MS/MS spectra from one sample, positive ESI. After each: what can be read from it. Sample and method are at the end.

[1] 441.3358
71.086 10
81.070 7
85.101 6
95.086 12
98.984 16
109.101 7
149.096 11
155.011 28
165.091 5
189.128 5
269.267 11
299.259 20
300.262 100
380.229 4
Tentative composition C29H45O3+. This scan alone may not settle the call. Some main peaks are unassigned, so the spectrum may be mixed. Elutes at 280 s.

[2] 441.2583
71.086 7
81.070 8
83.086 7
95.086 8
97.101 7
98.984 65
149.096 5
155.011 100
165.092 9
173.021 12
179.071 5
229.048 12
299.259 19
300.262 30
Fragments with one fitting formula: 165.092 C10H13O2+, 149.096 C10H13O+, 97.101 C7H13+, 95.086 C7H11+, 83.086 C6H11+, 81.070 C6H9+, 71.086 C5H11+. No confident formula. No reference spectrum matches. Elutes at 275 s.

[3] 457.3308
81.070 4 C6H9+
95.085 5 C7H11+
107.086 5 C8H11+
109.101 5 C8H13+
119.086 4 C9H11+
121.102 5
133.101 3 C10H13+
147.117 3 C11H15+
149.096 5 C10H13O+
165.091 11 C10H13O2+
205.122 12 C13H17O2+
285.243 4 C17H33O3+ (C10H13NaO lost)
439.321 3
457.330 100 precursor
Ion C27H46NaO4+, likely [M+Na]+ of C27H46O4; structure open. This ion alone may not settle the call. Elutes at 262 s.

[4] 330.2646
71.086 24 C5H11+
79.055 35 C6H7+
81.070 57 C6H9+
85.101 24 C6H13+
93.070 49 C7H9+
95.086 100 C7H11+
105.070 25 C8H9+
107.085 31 C8H11+
113.096 39 C7H13O+
121.101 70
215.107 31
267.175 31
277.216 30 C18H29O2+ (2 H2O + NH3 lost)
285.185 80
[M+NH4]+ of C18H32O4; a weak lead is CCCCCC1OC1CC1OC1CCCCCCCC(=O)O or something close to it. Elutes at 285 s.
Chance of each structure for C18H32O4 [M+NH4]+: CCCCCC1OC1CC1OC1CCCCCCCC(=O)O: 34% | not listed: 66%

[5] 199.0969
81.034 71 C5H5O+ (C5H10O3 lost)
87.044 22 C4H7O2+ (C6H8O2 lost)
95.049 41 C6H7O+ (C4H8O3 lost)
97.065 27 C6H9O+ (C4H6O3 lost)
99.044 21 C5H7O2+ (C5H8O2 lost)
109.029 42 C6H5O2+ (C4H10O2 lost)
113.060 34 C6H9O2+ (C4H6O2 lost)
125.003 16
125.060 18 C7H9O2+ (C3H6O2 lost)
139.039 42 C7H7O3+ (C3H8O lost)
139.075 14 C8H11O2+ (C2H4O2 lost)
141.055 34 C7H9O3+ (C3H6O lost)
167.070 14 C9H11O3+ (CH4O lost)
199.097 100 precursor
Ion C10H15O4+, likely [M+H]+ of C10H14O4; structure open. Elutes at 264 s.
Chance of each structure for C10H14O4 [M+H]+: 2-[5-(methoxymethyl)furan-2-yl]-1,3-dioxane, COCc1ccc(C2OCCCO2)o1: 19% | not listed: 81%

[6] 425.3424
81.070 12 C6H9+
93.070 4 C7H9+
95.086 12 C7H11+
109.101 10 C8H13+
137.097 5 C9H13O+
149.096 18 C10H13O+
165.091 100 C10H13O2+
191.107 4 C12H15O2+
203.107 12 C13H15O2+
205.123 11 C13H17O2+
253.273 24
271.283 12
407.275 7
425.341 16 precursor
[M+H]+ of C29H44O2; a weak lead is alpha-Tocotrienol, CC(C)=CCCC(C)=CCCC(C)=CCCC1(C)CCc2c(C)c(O)c(C)c(C)c2O1 or something close to it. Elutes at 291 s.
Chance of each structure: alpha-Tocotrienol, CC(C)=CCCC(C)=CCCC(C)=CCCC1(C)CCc2c(C)c(O)c(C)c(C)c2O1 as [M+H]+: 24% | CC(C)=CCCC(C)=CCCC(C)=CCCC(C)(O)CCc1c(C)c(O)c(C)c(C)c1O as [M+H-H2O]+: 8% | CC(C)=CCCC(C)=CCCC(C)=CCCC(C)(O)CCc1c(C)c(C)c(O)c(O)c1C as [M+H-H2O]+: 7% | CC(C)=CCCC(C)=CCCC(C)=CCCC(C)(O)CCc1c(C)c(C)c(C)c(O)c1O as [M+H-H2O]+: 5% | C=CC(=C(C)CCC=C(C)CCCC(C)C)C1(C)CCc2c(C)c(O)c(C)c(C)c2O1 as [M+H]+: 5% | not listed: 51%

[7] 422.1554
201.083 4
242.109 9 C14H13FN3+ (C6H12O4S lost)
254.109 3
255.117 4
256.125 7 C15H15FN3+ (C5H10O4S lost)
270.141 98 C16H17FN3+ (C4H8O4S lost)
284.156 15 C17H19FN3+ (C3H6O4S lost)
342.161 5 C19H21FN3O2+ (CH4O2S lost)
344.177 8 C19H23FN3O2+ (CH2O2S lost)
422.155 100 precursor
[M+H]+ of C20H24FN3O4S; a weak lead is CC(C)c1nc(N(C)S(C)(=O)=O)nc(-c2ccc(F)cc2)c1C=CC1OCCO1 or something close to it. Elutes at 265 s.

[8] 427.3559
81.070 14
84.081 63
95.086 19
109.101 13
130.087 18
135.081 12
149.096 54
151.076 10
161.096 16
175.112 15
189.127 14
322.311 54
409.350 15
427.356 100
Fragments with one fitting formula: 151.076 C9H11O2+, 149.096 C10H13O+, 135.081 C9H11O+, 130.087 C6H12NO2+, 109.101 C8H13+, 95.086 C7H11+, 84.081 C5H10N+, 81.070 C6H9+. Often a marker: 84.081 (lysine or pipecolate immonium); isomers are possible. No confident formula. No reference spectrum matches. Elutes at 287 s.

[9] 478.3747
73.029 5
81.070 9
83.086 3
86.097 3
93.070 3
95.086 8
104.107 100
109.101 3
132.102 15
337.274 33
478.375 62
Candidate ion formulas, none certain: C25H52NO7+, score 0.61. Assuming C25H52NO7+: fragment formulas: 95.086 C7H11+, 81.070 C6H9+, 73.029 C3H5O2+. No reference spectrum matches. Elutes at 275 s.

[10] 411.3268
81.070 24 C6H9+
93.070 11 C7H9+
95.086 24 C7H11+
107.086 13 C8H11+
109.102 16 C8H13+
151.076 100 C9H11O2+
177.091 29 C11H13O2+
191.107 45 C12H15O2+
205.123 22 C13H17O2+
205.196 12 C15H25+
239.256 38
257.267 22
393.260 16
411.327 26 precursor
[M+H]+ of C28H42O2; a weak lead is beta-Tocotrienol, CC(C)=CCCC(C)=CCCC(C)=CCCC1(C)CCc2c(C)c(O)cc(C)c2O1 or something close to it. Elutes at 263 s.
Chance of each structure for C28H42O2 [M+H]+: beta-Tocotrienol, CC(C)=CCCC(C)=CCCC(C)=CCCC1(C)CCc2c(C)c(O)cc(C)c2O1: 24% | gamma-Tocotrienol, CC(C)=CCCC(C)=CCCC(C)=CCCC1(C)CCc2cc(O)c(C)c(C)c2O1: 22% | CC(C)=CCCC(C)=CCCC(C)=CCCC1(C)CCc2c(cc(C)c(O)c2C)O1: 10% | CC(C)=CCCC(C)=CCCC(C)=CCCC1(C)CCc2cc(C)c(C)c(O)c2O1: 7% | CC(C)=CCCC(C)=CCCC(C)=CCCC1(C)COc2c(cc(O)c(C)c2C)C1: 6% | not listed: 31%

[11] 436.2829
81.070 28 C6H9+
83.086 14 C6H11+
84.081 8 C5H10N+
93.070 11 C7H9+
95.086 35 C7H11+
98.984 17 H4O4P+
109.101 18 C8H13+
110.097 11 C7H12N+
155.011 10 C3H8O5P+
264.269 100 C18H34N+ (C3H9O6P lost)
282.280 94 C18H36NO+ (C3H7O5P lost)
362.246 11 C18H37NO4P+ (C3H6O2 lost)
418.272 62 C21H41NO5P+ (H2O lost)
436.283 66 precursor
Tentatively the lipid LPE O-16:2 (C21H42NO6P, [M+H]+). Elutes at 287 s.

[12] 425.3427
81.070 19 C6H9+
95.086 16 C7H11+
107.086 10 C8H11+
109.101 13 C8H13+
121.101 10
149.096 98 C10H13O+
151.076 9 C9H11O2+
165.091 41 C10H13O2+
175.112 33 C12H15O+
189.128 100 C13H17O+
203.143 15 C14H19O+
271.144 14
287.201 29 C19H27O2+ (C10H18 lost)
425.346 35 precursor
[M+H]+ of C29H44O2; a weak lead is alpha-Tocotrienol, CC(C)=CCCC(C)=CCCC(C)=CCCC1(C)CCc2c(C)c(O)c(C)c(C)c2O1 or something close to it. Elutes at 263 s.
Chance of each structure for C29H44O2 [M+H]+: alpha-Tocotrienol, CC(C)=CCCC(C)=CCCC(C)=CCCC1(C)CCc2c(C)c(O)c(C)c(C)c2O1: 27% | CC(=CCCC(C)=CCCC(C)=CCCC1(C)CCc2c(C)cc(C)c(C)c2O1)CO (in silico): 10% | not listed: 63%

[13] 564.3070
86.097 16 C5H12N+
104.107 100 C5H14NO+
146.982 14 C2H5NaO4P+
505.233 49 C25H39NaO7P+ (C3H9N lost)
564.302 8 precursor
Tentatively the lipid LPC 20:5 (C28H48NO7P, [M+Na]+). Elutes at 263 s.

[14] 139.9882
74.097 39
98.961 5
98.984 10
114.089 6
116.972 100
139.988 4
Likely inorganic or metal-containing ion. Elutes at 263 s.

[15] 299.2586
71.086 37 C5H11+
81.070 35 C6H9+
83.086 22 C6H11+
85.101 17 C6H13+
95.086 36 C7H11+
97.101 12 C7H13+
107.085 7 C8H11+ (C10H24O3 lost)
109.101 22 C8H13+ (C10H22O3 lost)
123.117 12 C9H15+ (C9H20O3 lost)
133.101 9 C10H13+ (C8H22O3 lost)
141.127 8 C9H17O+ (C9H18O2 lost)
240.269 10
263.238 7 C18H31O+ (2 H2O lost)
299.259 100 precursor
Tentatively the lipid MG 15:0 (C18H36O4, [M+H-H2O]+). Elutes at 288 s.

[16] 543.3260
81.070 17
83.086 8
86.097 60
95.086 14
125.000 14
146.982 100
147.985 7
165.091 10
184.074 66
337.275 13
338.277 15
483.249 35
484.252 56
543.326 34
Tentative composition C26H50NNaO7P+. What was isolated is the M+1 isotope of that ion. Elutes at 285 s.

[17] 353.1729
79.054 7 C6H7+
81.070 16 C6H9+
91.054 6 C7H7+
93.070 17 C7H9+
95.086 17 C7H11+
107.086 11 C8H11+
109.101 6 C8H13+
121.101 10
131.086 7 C10H11+
135.117 8 C10H15+
243.212 7
261.222 18
307.167 30 C19H24NaO2+ (CH2O2 lost)
353.173 100 precursor
Ion C20H26NaO4+, likely [M+Na]+ of C20H26O4; structure open. Elutes at 284 s.
Chance of each structure for C20H26O4 [M+Na]+: Carnosol, CC(C)c1cc2c(c(O)c1O)C13CCCC(C)(C)C1CC2OC3=O: 13% | not listed: 87%

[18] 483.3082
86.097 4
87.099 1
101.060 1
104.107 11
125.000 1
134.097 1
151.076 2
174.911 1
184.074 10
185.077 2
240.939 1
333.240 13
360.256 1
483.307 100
Fragments with one fitting formula: 151.076 C9H11O2+, 134.097 C9H12N+, 104.107 C5H14NO+, 101.060 C5H9O2+, 86.097 C5H12N+. Often a marker: 104.107 (choline); isomers are possible. No confident formula. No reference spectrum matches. Elutes at 288 s.

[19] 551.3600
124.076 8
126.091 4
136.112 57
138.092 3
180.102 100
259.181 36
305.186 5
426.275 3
Fragments with one fitting formula: 136.112 C9H14N+, 124.076 C7H10NO+. Candidate ion formulas, none certain: C32H47N4O4+, score 0.36. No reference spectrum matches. Elutes at 267 s.

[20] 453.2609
71.086 11 C5H11+
81.070 22 C6H9+
83.049 10 C5H7O+
95.086 29 C7H11+
98.984 24 H4O4P+
107.086 9 C8H11+
109.101 14 C8H13+
119.086 10 C9H11+
155.011 44 C3H8O5P+
161.133 9 C12H17+
189.164 10 C14H21+
201.164 11 C15H21+
299.259 100 C18H35O3+ (C3H7O5P lost)
435.251 14 C21H40O7P+ (H2O lost)
Tentative composition C21H42O8P+. Elutes at 276 s.

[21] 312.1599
84.081 7 C5H10N+
86.097 7 C5H12N+
103.054 3
112.076 44 C6H10NO+
131.049 12 C9H7O+ (C10H15NO2 lost)
141.070 45 C11H9+ (C8H13NO3 lost)
161.060 5 C10H9O2+ (C9H13NO lost)
164.107 5 C10H14NO+ (C9H8O2 lost)
169.065 75 C12H9O+ (C7H13NO2 lost)
197.060 24 C13H9O2+ (C6H13NO lost)
199.076 20 C13H11O2+ (C6H11NO lost)
227.071 100 C14H11O3+ (C5H11N lost)
312.160 23 precursor
[M+H]+ of C19H21NO3; a weak lead is Piperettine, O=C(C=CC=CC=Cc1ccc2c(c1)OCO2)N1CCCCC1 or something close to it. Class: Benzodioxoles. Elutes at 273 s.
Chance of each structure for C19H21NO3 [M+H]+: Piperettine, O=C(C=CC=CC=Cc1ccc2c(c1)OCO2)N1CCCCC1: 41% | not listed: 59%

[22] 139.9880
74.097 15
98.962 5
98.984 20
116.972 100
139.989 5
Likely inorganic or metal-containing ion. Elutes at 292 s.

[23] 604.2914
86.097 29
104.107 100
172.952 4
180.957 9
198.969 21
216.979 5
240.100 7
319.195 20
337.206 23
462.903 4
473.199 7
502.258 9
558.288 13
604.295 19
Fragments with one fitting formula: 104.107 C5H14NO+, 86.097 C5H12N+. Often a marker: 104.107 (choline), 86.097 (leucine or isoleucine immonium); isomers are possible. No confident formula. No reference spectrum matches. Elutes at 283 s.

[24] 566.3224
79.055 12 C6H7+
81.070 12 C6H9+
86.097 54 C5H12N+
91.054 14 C7H7+
93.070 16 C7H9+
95.086 9 C7H11+
104.107 19 C5H14NO+
105.070 8 C8H9+
119.086 11 C9H11+
133.101 8 C10H13+
146.982 100 C2H5NaO4P+
383.257 24
507.249 91 C25H41NaO7P+ (C3H9N lost)
566.323 32 precursor
Ion C28H50NNaO7P+, likely [M+Na]+ of C28H50NO7P; structure open. Elutes at 286 s.

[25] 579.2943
79.055 9 C6H7+
81.070 37 C6H9+
93.070 12 C7H9+
95.086 39 C7H11+
98.984 68 H4O4P+
107.086 9 C8H11+
109.102 20 C8H13+
121.101 12
133.101 9 C10H13+
155.011 100 C3H8O5P+
245.226 9 C18H29+
263.238 22 C18H31O+
317.064 10 C9H18O10P+
337.274 64 C21H37O3+
Tentative composition C27H48O11P+. Elutes at 265 s.

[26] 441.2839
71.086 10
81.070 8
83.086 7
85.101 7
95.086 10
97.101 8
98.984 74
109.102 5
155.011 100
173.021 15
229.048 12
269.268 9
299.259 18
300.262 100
Fragments with one fitting formula: 109.102 C8H13+, 97.101 C7H13+, 95.086 C7H11+, 85.101 C6H13+, 83.086 C6H11+, 81.070 C6H9+, 71.086 C5H11+. No confident formula. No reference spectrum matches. Elutes at 271 s.

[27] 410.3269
81.070 11 C6H9+
95.086 10 C7H11+
107.086 10 C8H11+
109.101 6 C8H13+
121.101 9
133.101 7 C10H13+
135.117 11 C10H15+
147.117 9 C11H15+
149.133 6 C11H17+
161.133 8 C12H17+
215.180 10 C16H23+ (C8H21NO4 lost)
321.258 6 C24H33+ (H11NO4 lost)
339.268 14 C24H35O+ (H9NO3 lost)
357.279 100 C24H37O2+ (2 H2O + NH3 lost)
[M+NH4]+ of C24H40O4; probably Deoxycholic acid, CC(CCC(=O)O)C1CCC2C3CCC4CC(O)CCC4(C)C3CC(O)C12C or a near isomer. Elutes at 270 s.
Chance of each structure for C24H40O4 [M+NH4]+: Deoxycholic acid, CC(CCC(=O)O)C1CCC2C3CCC4CC(O)CCC4(C)C3CC(O)C12C: 20% | Hyodeoxycholic acid, CC(CCC(=O)O)C1CCC2C3CC(O)C4CC(O)CCC4(C)C3CCC12C: 8% | ChenoDeoxyCholic acid, CC(CCC(=O)O)C1CCC2C3C(O)CC4CC(O)CCC4(C)C3CCC12C: 8% | CC(CCC(=O)O)C1CCC2C3CCC4CC(O)CCC4(C)C3C(O)CC12C: 4% | 11beta,12beta-Dihydroxy-5beta-cholan-24-oic Acid, CC(CCC(=O)O)C1CCC2C3CCC4CCCCC4(C)C3C(O)C(O)C12C: 4% | not listed: 56%

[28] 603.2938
81.070 25 C6H9+
91.054 29 C7H7+
98.984 68 H4O4P+
105.070 33 C8H9+
119.086 29 C9H11+
131.086 21 C10H11+
133.101 35 C10H13+
155.011 100 C3H8O5P+
171.117 20 C13H15+
185.133 21 C14H17+
189.164 25 C14H21+
269.227 71 C20H29+
287.238 57 C20H31O+
361.274 44 C23H37O3+
Tentative composition C29H48O11P+. Elutes at 268 s.

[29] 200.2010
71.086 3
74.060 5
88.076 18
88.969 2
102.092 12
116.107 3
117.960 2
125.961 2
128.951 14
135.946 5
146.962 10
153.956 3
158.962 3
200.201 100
Ion C12H26NO+, likely [M+H]+ of C12H25NO; structure open. Elutes at 292 s.

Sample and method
The study covers: Homo sapiens, Solanum lycopersicum
MS platform: Q Exactive
This injection: material: mixture of extracts; method: C18-RTshift chromatography, positive mode, Q Exactive; group: mixture percent fecal 1_fecal 2_tomato_serum: 0_50_0_50; extract: 70/30 methanol/water, SPE
Data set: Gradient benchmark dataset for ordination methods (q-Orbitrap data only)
